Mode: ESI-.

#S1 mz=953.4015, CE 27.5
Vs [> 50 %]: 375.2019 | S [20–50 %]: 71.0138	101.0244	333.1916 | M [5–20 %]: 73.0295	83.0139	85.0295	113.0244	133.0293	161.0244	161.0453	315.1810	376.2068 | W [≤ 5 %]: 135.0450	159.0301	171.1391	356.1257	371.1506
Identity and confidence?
Fragments with one fitting formula: 113.0244 C5H5O3-, 101.0244 C4H5O3-, 85.0295 C4H5O2-, 73.0295 C3H5O2-, 71.0138 C3H3O2-. Often a marker: 113.0244 (hexuronic acid or hexose fragment); isomers are possible.

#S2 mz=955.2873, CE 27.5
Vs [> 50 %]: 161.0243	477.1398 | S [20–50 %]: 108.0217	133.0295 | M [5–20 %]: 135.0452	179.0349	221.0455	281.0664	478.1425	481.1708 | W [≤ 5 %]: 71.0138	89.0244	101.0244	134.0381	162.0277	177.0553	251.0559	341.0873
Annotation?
Fragment formulas: 477.1398 C23H25O11-, 161.0243 C9H5O3-. Best ion formula, uncertain: C46H51O22-. Estimated probability 0.85.

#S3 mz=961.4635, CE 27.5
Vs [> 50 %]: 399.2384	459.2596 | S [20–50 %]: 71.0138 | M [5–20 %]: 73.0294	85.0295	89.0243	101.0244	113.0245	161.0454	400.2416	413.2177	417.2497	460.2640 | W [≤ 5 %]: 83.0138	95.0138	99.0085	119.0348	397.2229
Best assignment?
Fragments with one fitting formula: 113.0245 C5H5O3-, 101.0244 C4H5O3-, 89.0243 C3H5O3-, 85.0295 C4H5O2-, 71.0138 C3H3O2-. Often a marker: 113.0245 (hexuronic acid or hexose fragment); isomers are possible.

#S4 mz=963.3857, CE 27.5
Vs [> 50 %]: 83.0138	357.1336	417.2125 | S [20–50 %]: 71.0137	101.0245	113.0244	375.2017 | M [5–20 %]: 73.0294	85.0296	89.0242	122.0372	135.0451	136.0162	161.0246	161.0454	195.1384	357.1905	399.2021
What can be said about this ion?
Fragments with one fitting formula: 113.0244 C5H5O3-, 101.0245 C4H5O3-, 85.0296 C4H5O2-, 83.0138 C4H3O2-, 71.0137 C3H3O2-. Often a marker: 113.0244 (hexuronic acid or hexose fragment); isomers are possible.

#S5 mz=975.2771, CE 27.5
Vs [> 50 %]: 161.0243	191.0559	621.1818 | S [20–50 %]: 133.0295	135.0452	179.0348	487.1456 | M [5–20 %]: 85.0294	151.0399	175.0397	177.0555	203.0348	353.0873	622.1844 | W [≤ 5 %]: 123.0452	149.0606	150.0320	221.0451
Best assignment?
Fragments: 191.0559 C7H11O6-, 161.0243 C9H5O3-. Best ion formula, uncertain: C45H51O24-. Estimated probability 0.76.

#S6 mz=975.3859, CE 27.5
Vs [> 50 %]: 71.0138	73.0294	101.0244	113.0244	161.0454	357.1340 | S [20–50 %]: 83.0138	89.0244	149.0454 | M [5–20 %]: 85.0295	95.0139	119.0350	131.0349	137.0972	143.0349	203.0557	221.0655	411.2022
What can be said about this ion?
Fragments with one fitting formula: 113.0244 C5H5O3-, 101.0244 C4H5O3-, 83.0138 C4H3O2-, 73.0294 C3H5O2-, 71.0138 C3H3O2-. Often a marker: 113.0244 (hexuronic acid or hexose fragment); isomers are possible.

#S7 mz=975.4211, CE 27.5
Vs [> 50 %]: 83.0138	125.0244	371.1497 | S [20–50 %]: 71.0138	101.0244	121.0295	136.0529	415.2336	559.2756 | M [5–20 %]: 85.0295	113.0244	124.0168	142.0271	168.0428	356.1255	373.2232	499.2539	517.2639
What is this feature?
Fragments with one fitting formula: 125.0244 C6H5O3-, 113.0244 C5H5O3-, 101.0244 C4H5O3-, 83.0138 C4H3O2-, 71.0138 C3H3O2-. Often a marker: 113.0244 (hexuronic acid or hexose fragment); isomers are possible.

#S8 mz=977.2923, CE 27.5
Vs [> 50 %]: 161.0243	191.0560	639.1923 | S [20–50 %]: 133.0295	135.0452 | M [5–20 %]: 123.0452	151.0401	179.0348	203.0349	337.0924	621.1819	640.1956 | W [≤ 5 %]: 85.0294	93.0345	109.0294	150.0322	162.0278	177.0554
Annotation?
Fragments with one fitting formula: 151.0401 C8H7O3-, 123.0452 C7H7O2-.

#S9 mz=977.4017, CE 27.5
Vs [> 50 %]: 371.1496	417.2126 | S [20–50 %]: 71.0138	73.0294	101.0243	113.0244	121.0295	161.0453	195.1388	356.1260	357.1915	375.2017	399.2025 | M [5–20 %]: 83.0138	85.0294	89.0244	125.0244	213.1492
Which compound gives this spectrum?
Fragments with one fitting formula: 113.0244 C5H5O3-, 101.0243 C4H5O3-, 85.0294 C4H5O2-, 73.0294 C3H5O2-, 71.0138 C3H3O2-. Often a marker: 113.0244 (hexuronic acid or hexose fragment); isomers are possible.

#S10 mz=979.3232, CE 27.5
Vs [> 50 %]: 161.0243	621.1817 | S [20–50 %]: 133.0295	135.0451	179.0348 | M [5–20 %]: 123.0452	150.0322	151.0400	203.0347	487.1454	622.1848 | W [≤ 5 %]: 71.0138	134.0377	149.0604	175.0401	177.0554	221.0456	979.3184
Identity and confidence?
Fragments with one fitting formula: 151.0400 C8H7O3-, 123.0452 C7H7O2-.

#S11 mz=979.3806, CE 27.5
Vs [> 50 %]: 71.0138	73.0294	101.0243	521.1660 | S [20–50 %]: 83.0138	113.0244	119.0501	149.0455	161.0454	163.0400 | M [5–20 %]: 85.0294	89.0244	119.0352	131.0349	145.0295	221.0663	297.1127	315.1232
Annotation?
Fragments with one fitting formula: 113.0244 C5H5O3-, 101.0243 C4H5O3-, 83.0138 C4H3O2-, 73.0294 C3H5O2-, 71.0138 C3H3O2-. Often a marker: 113.0244 (hexuronic acid or hexose fragment); isomers are possible.

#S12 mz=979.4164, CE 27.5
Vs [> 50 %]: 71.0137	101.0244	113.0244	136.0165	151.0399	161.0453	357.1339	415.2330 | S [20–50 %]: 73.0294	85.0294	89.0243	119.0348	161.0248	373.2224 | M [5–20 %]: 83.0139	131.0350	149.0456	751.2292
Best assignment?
Fragments with one fitting formula: 151.0399 C8H7O3-, 113.0244 C5H5O3-, 101.0244 C4H5O3-, 85.0294 C4H5O2-, 71.0137 C3H3O2-. Often a marker: 113.0244 (hexuronic acid or hexose fragment); isomers are possible.

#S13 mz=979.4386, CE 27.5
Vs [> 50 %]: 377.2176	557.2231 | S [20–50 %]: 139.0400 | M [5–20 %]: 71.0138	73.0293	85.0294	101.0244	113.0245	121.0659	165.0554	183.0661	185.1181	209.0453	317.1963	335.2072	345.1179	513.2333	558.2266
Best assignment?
Fragments with one fitting formula: 139.0400 C7H7O3-, 121.0659 C8H9O-, 101.0244 C4H5O3-, 85.0294 C4H5O2-, 71.0138 C3H3O2-.

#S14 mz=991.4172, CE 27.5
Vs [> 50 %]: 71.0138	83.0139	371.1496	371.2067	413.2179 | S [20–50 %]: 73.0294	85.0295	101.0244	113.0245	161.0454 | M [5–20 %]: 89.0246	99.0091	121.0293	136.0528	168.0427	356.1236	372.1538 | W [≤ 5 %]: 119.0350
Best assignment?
Fragments with one fitting formula: 113.0245 C5H5O3-, 101.0244 C4H5O3-, 85.0295 C4H5O2-, 83.0139 C4H3O2-, 71.0138 C3H3O2-. Often a marker: 113.0245 (hexuronic acid or hexose fragment); isomers are possible.

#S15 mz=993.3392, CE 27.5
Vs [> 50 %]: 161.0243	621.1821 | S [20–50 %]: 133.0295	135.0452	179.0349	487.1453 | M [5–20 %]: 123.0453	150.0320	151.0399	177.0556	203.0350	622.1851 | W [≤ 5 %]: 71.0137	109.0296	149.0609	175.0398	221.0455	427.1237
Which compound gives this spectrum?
Fragments with one fitting formula: 151.0399 C8H7O3-, 123.0453 C7H7O2-.

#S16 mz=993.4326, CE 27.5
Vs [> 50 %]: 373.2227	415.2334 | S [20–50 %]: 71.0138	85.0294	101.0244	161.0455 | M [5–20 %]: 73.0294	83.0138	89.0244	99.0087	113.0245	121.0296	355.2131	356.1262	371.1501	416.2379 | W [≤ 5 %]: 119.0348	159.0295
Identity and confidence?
Fragments with one fitting formula: 113.0245 C5H5O3-, 101.0244 C4H5O3-, 85.0294 C4H5O2-, 73.0294 C3H5O2-, 71.0138 C3H3O2-. Often a marker: 113.0245 (hexuronic acid or hexose fragment); isomers are possible.

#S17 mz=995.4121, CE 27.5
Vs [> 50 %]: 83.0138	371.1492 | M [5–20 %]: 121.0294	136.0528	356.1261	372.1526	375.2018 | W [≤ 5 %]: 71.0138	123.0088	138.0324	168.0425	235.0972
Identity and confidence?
Fragments with one fitting formula: 121.0294 C7H5O2-, 83.0138 C4H3O2-.

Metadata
Source given for the study: Forsythia viridissima
MS platform: Q Exactive
Study: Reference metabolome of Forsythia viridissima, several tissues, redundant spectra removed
